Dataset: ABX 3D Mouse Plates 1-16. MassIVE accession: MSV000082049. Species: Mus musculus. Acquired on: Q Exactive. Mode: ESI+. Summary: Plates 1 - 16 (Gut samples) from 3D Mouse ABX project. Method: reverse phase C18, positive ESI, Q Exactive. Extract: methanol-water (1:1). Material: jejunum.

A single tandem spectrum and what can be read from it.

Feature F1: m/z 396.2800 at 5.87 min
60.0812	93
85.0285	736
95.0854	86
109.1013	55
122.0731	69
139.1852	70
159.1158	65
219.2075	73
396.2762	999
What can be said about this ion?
Small ions: 109.1013 C8H13+, 95.0854 C7H11+, 85.0285 C4H5O2+, 60.0812 C3H10N+. Possible markers: 85.0285 (the acylcarnitine marker).
